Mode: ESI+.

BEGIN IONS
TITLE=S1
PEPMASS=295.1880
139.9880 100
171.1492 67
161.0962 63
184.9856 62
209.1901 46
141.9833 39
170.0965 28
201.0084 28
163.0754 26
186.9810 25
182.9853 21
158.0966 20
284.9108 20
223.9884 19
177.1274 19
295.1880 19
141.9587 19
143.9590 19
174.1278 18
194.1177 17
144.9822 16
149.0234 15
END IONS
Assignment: Small ions: 174.1278 C12H16N+, 170.0965 C12H12N+, 158.0966 C11H12N+. No confident formula. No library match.

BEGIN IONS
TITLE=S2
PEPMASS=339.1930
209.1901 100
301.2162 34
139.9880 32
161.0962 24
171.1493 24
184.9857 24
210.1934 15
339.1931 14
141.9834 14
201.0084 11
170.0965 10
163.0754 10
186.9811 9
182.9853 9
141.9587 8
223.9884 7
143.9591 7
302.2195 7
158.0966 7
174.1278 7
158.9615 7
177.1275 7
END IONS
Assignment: Small ions: 174.1278 C12H16N+, 161.0962 C11H13O+, 158.0966 C11H12N+. No confident formula. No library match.

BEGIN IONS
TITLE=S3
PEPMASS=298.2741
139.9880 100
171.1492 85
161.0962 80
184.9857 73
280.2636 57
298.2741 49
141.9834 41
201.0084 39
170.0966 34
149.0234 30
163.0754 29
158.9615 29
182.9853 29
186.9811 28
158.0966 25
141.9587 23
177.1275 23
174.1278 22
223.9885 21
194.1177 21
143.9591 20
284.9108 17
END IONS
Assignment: Ion formula probably C18H36NO2+. Some main peaks are unassigned, so the spectrum may be mixed.

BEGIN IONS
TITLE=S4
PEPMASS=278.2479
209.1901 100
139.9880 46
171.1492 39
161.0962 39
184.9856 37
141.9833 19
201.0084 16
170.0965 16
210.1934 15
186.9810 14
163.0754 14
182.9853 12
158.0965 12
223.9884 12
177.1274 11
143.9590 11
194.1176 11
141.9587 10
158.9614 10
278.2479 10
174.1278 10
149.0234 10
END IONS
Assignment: The ion is C18H32NO+. A better scan would help confirm this. Some main peaks are unassigned, so the spectrum may be mixed.

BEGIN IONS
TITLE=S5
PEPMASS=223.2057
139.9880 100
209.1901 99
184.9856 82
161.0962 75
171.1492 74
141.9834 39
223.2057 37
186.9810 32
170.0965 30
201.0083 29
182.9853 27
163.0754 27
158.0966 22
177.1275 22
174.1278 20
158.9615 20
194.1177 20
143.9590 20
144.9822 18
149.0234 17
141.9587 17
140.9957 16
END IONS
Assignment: The ion is C15H27O+. A better scan would help confirm this. Some main peaks are unassigned, so the spectrum may be mixed.

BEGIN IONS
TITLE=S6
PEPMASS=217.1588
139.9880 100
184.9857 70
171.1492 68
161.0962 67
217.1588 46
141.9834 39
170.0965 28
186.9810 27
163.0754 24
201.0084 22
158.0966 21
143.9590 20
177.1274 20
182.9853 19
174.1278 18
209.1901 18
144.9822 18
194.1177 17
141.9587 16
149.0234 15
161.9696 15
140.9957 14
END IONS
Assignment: Ion formula probably C15H21O+. Some main peaks are unassigned, so the spectrum may be mixed.

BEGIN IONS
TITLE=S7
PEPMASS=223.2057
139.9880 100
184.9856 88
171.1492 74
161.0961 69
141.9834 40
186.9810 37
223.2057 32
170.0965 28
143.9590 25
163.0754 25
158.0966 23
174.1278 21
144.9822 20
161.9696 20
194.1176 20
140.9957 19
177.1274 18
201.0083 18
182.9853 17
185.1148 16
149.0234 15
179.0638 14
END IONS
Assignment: The ion is C15H27O+. A better scan would help confirm this. Some main peaks are unassigned, so the spectrum may be mixed.

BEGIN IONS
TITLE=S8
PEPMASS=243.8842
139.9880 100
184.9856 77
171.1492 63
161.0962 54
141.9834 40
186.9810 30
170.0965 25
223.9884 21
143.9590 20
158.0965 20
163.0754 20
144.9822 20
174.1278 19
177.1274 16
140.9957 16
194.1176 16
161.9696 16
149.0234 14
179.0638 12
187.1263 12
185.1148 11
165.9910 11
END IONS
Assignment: Likely inorganic or metal-containing ion. A better scan would help confirm this.
